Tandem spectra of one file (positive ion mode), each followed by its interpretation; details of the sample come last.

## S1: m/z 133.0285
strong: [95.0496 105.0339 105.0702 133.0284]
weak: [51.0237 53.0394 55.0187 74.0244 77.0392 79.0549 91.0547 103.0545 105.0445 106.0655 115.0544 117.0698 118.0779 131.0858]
Tentative composition C8H5O2+. This spectrum alone may not be enough to confirm it. CE 27.5.

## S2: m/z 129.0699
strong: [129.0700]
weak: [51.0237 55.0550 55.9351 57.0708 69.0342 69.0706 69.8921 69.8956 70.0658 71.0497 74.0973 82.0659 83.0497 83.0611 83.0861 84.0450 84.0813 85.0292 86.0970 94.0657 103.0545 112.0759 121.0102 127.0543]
Small ions: 127.0543 C10H7+, 103.0545 C8H7+, 55.0550 C4H7+. CE 27.5.

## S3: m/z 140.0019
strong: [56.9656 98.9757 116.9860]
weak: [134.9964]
Reads as inorganic or metal-containing ion. CE 27.5.

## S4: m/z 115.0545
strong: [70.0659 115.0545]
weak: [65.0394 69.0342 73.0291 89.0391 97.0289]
Small ions: 89.0391 C7H5+. CE 27.5.

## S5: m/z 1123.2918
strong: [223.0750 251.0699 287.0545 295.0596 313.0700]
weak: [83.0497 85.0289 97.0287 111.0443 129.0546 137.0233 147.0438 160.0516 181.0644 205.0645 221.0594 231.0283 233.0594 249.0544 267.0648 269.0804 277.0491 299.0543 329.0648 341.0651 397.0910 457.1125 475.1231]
Small ions: 111.0443 C6H7O2+, 83.0497 C5H7O+. CE 27.5.

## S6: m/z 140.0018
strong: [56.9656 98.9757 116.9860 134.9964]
Reads as inorganic or metal-containing ion. CE 27.5.

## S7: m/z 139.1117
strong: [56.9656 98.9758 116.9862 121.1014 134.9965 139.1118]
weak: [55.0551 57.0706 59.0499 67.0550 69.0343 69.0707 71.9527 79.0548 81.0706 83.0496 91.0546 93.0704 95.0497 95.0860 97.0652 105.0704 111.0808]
Ion C9H15O+, likely [M+H]+ of C9H14O; structure open. Much of the strong signal is not assigned to this ion. CE 27.5.

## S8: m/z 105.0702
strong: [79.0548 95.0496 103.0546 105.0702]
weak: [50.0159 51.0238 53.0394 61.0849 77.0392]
The ion is C8H9+. CE 27.5.

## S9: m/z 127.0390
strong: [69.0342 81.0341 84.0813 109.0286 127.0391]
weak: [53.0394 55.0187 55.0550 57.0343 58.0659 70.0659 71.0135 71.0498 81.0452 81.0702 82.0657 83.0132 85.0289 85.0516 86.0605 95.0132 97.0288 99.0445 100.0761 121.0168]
Mass differences fit H2O to 109.0286, CH2O to 97.0288, CH2O2 to 81.0341, C2H2O3 to 53.0394. Small ions: 109.0286 C6H5O2+, 99.0445 C5H7O2+, 97.0288 C5H5O2+, 95.0132 C5H3O2+, 85.0289 C4H5O2+, 83.0132 C4H3O2+, 81.0452 C4H5N2+, 81.0341 C5H5O+, 71.0498 C4H7O+, 69.0342 C4H5O+, 55.0187 C3H3O+, 53.0394 C4H5+. CE 27.5.

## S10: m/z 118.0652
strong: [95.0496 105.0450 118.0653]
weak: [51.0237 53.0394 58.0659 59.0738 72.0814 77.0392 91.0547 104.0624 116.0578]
Tentative composition C8H8N+. Much of the strong signal is not assigned to this ion. CE 27.5.

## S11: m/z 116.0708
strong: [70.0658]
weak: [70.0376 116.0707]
Ion C5H10NO2+, likely [M+H]+ of C5H9NO2; structure open. CE 27.5.
Structure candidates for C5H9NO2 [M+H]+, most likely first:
  39% Proline, O=C(O)C1CCCN1
  5% 2-amino-3-methylbut-3-enoic acid, C=C(C)C(N)C(=O)O
  4% Allylglycine, C=CCC(N)C(=O)O
  52% not listed
Peaks:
  116.0707: precursor
  70.0658: C4H8N+ loss of CH2O2

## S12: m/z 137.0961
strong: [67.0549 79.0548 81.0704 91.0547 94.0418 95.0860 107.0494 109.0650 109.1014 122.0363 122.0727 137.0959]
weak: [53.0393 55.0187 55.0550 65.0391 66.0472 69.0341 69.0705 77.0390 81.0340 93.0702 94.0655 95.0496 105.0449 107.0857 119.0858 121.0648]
Ion C9H13O+, likely [M+H]+ of C9H12O; structure open. CE 27.5.
Structure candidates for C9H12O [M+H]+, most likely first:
  40% Mesitol, Cc1cc(C)c(O)c(C)c1
  20% 2,4,4-trimethylcyclohexa-2,5-dien-1-one, CC1=CC(C)(C)C=CC1=O
  6% 2,3,6-Trimethylphenol, Cc1ccc(C)c(O)c1C
  5% 3,4,5-trimethylphenol, Cc1cc(O)cc(C)c1C
  4% 2,3,5-trimethylphenol, Cc1cc(C)c(C)c(O)c1
  25% not listed
Peaks:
  137.0959: precursor
  122.0727: C8H10O+•
  121.0648: C8H9O+ loss of CH4
  119.0858: C9H11+ loss of H2O
  109.1014: C8H13+ loss of CO
  109.0650: C7H9O+ loss of C2H4
  107.0857: C8H11+ loss of CH2O
  107.0494: C7H7O+ loss of C2H6
  95.0860: C7H11+ loss of C2H2O
  95.0496: C6H7O+ loss of C3H6
  94.0418: C6H6O+•
  93.0702: C7H9+ loss of C2H4O
  91.0547: C7H7+ loss of C2H6O
  81.0704: C6H9+ loss of C3H4O
  81.0340: C5H5O+ loss of C4H8
  79.0548: C6H7+ loss of C3H6O
  69.0705: C5H9+ loss of C4H4O
  69.0341: C4H5O+ loss of C5H8
  67.0549: C5H7+ loss of C4H6O
  65.0391: C5H5+ loss of C4H8O
  55.0550: C4H7+ loss of C5H6O
  55.0187: C3H3O+ loss of C6H10
  53.0393: C4H5+ loss of C5H8O

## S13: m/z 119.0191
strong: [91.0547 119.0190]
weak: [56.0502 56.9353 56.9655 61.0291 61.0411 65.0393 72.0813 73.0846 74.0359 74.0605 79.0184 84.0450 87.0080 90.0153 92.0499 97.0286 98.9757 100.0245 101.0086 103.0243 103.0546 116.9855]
Mass differences fit H2O to 101.0086. CE 27.5.

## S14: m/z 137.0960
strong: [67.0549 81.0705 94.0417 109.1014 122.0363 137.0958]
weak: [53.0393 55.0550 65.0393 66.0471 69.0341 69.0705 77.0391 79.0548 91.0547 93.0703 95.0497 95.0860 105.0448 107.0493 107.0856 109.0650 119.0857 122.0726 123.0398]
Ion C9H13O+, likely [M+H]+ of C9H12O; structure open. CE 27.5.
Structure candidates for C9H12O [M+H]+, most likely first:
  40% Mesitol, Cc1cc(C)c(O)c(C)c1
  20% 2,4,4-trimethylcyclohexa-2,5-dien-1-one, CC1=CC(C)(C)C=CC1=O
  6% 2,3,6-Trimethylphenol, Cc1ccc(C)c(O)c1C
  5% 3,4,5-trimethylphenol, Cc1cc(O)cc(C)c1C
  4% 2,3,5-trimethylphenol, Cc1cc(C)c(C)c(O)c1
  25% not listed
Peaks:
  137.0958: precursor
  119.0857: C9H11+ loss of H2O
  109.1014: C8H13+ loss of CO
  109.0650: C7H9O+ loss of C2H4
  107.0856: C8H11+ loss of CH2O
  95.0860: C7H11+ loss of C2H2O
  95.0497: C6H7O+ loss of C3H6
  94.0417: C6H6O+•
  93.0703: C7H9+ loss of C2H4O
  91.0547: C7H7+ loss of C2H6O
  81.0705: C6H9+ loss of C3H4O
  79.0548: C6H7+ loss of C3H6O
  69.0705: C5H9+ loss of C4H4O
  67.0549: C5H7+ loss of C4H6O
  65.0393: C5H5+ loss of C4H8O
  55.0550: C4H7+ loss of C5H6O

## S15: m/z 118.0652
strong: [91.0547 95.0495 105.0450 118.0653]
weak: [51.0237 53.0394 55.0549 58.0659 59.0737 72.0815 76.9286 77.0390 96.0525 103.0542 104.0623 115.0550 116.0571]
The ion is C8H8N+. Much of the strong signal is not assigned to this ion. CE 27.5.

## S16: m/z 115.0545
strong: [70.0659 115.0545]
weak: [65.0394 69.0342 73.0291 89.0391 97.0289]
Small ions: 89.0391 C7H5+. CE 27.5.

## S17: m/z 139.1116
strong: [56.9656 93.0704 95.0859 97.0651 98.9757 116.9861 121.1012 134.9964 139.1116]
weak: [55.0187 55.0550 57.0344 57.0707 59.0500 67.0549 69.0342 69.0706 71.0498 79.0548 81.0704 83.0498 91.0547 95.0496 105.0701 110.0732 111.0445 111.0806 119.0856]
Ion C9H15O+, likely [M+H]+ of C9H14O; structure open. CE 27.5.
Structure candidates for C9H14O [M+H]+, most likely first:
  5% 2,4-Nonadienal, CCCCC=CC=CC=O
  4% 7-methyloct-6-en-1-yn-3-ol, C#CC(O)CCC=C(C)C
  3% Isophorone, CC1=CC(=O)CC(C)(C)C1
  88% not listed
Peaks:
  139.1116: precursor
  121.1012: C9H13+ loss of H2O
  111.0806: C7H11O+ loss of C2H4
  105.0701: C8H9+ loss of CH6O
  97.0651: C6H9O+ loss of C3H6
  95.0859: C7H11+ loss of C2H4O
  95.0496: C6H7O+ loss of C3H8
  93.0704: C7H9+ loss of C2H6O
  91.0547: C7H7+ loss of C2H8O
  83.0498: C5H7O+ loss of C4H8
  81.0704: C6H9+ loss of C3H6O
  79.0548: C6H7+ loss of C3H8O
  69.0706: C5H9+ loss of C4H6O
  69.0342: C4H5O+ loss of C5H10
  67.0549: C5H7+ loss of C4H8O
  59.0500: C3H7O+ loss of C6H8
  57.0344: C3H5O+ loss of C6H10
  55.0550: C4H7+ loss of C5H8O

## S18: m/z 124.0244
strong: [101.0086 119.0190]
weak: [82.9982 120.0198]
Likely magnesium adduct ion: MgC4H6NO2+. CE 27.5.

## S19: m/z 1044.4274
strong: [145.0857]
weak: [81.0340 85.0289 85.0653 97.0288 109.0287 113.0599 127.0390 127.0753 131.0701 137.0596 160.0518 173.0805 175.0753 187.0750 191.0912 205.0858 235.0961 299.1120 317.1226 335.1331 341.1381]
Small ions: 127.0753 C7H11O2+, 113.0599 C6H9O2+, 85.0653 C5H9O+. CE 27.5.

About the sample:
Organism listed for the study: Clematis chinensis
Instrument: Q Exactive
Title: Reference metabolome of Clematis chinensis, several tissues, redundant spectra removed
